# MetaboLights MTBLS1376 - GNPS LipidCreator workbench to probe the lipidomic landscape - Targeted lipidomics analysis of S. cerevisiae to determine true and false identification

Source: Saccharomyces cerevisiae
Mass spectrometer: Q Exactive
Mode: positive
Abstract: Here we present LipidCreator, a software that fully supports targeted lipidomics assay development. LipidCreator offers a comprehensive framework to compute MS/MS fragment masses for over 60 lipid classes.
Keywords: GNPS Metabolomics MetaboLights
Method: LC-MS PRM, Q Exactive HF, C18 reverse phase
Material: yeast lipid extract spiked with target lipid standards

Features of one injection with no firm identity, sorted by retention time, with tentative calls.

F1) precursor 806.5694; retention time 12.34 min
576.507 : 100; 116.071 : 65 "C5H10NO2+"; 184.073 : 50 "C5H15NO4P+"; 575.503 : 14 "C37H67O4+"; 117.074 : 8; 665.512 : 4; 806.567 : 2 "C46H81NO8P+ precursor"; 637.541 : 2
Tentative composition C46H81NO8P+. Likely class: Glycerophospholipids. Confidence 0.76.

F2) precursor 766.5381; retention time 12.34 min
467.373 : 100 "C28H51O5+"; 483.368 : 39; 590.381 : 20 "C30H57NO8P+"; 438.370 : 17 "C23H53NO4P+"; 354.276 : 12 "C17H41NO4P+"; 142.026 : 10 "C2H9NO4P+"; 597.487 : 10; 395.315 : 9 "C24H43O4+"; 550.491 : 8; 125.096 : 7 "C8H13O+"; 625.505 : 6; 189.112 : 6 "C9H17O4+"; 437.362 : 6 "C27H49O4+"; 423.347 : 5 "C26H47O4+"
Tentatively CCC=CCC=CCC=CCC=CCC=CCCCC(=O)OCC(COP(=O)(O)OCCN(C)C)OC(=O)CCCCCCCCCCCCCCC or a related isomer (C43H76NO8P, [M+H]+). Likely class: Glycerophospholipids. A better scan would help confirm this. Confidence 0.51.
Candidates for C43H76NO8P [M+H]+, with the chance of each: CCC=CCC=CCC=CCC=CCC=CCCCC(=O)OCC(COP(=O)(O)OCCN(C)C)OC(=O)CCCCCCCCCCCCCCC: 0.16; CCC=CCC=CCC=CCC=CCC=CCCCC(=O)OC(COC(=O)CCCCCCCCCCCCCCC)COP(=O)(O)OCCN(C)C: 0.14; CCCCCC=CCC=CCC=CCCCCC(=O)OC(COC(=O)CCCCCCCC=CCC=CCCCCC)COP(=O)(O)OCCN(C)C: 0.08; CCCCC=CCCCCCCCC(=O)OC(COC(=O)CCCCCC=CCC=CCC=CCC=CCCCCC)COP(=O)(O)OCCN(C)C: 0.03; CCCCC=CCCCCCCCC(=O)OCC(COP(=O)(O)OCCN(C)C)OC(=O)CCCCCC=CCC=CCC=CCC=CCCCCC: 0.03; other: 0.56

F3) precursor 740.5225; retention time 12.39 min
551.503 : 100 "C35H67O4+"; 625.509 : 50 "C40H67NO4+•"; 599.503 : 49 "C39H67O4+"; 740.518 : 22 "C41H75NO8P+ precursor"; 681.445 : 17; 712.234 : 14; 557.454 : 8; 146.982 : 5; 71.086 : 5 "C5H11+"; 314.276 : 5; 616.536 : 4; 276.120 : 4 "C8H23NO7P+"; 478.431 : 4; 160.132 : 4
Likely the lipid PE 36:4 (C41H74NO8P, [M+H]+). Confidence 0.72.
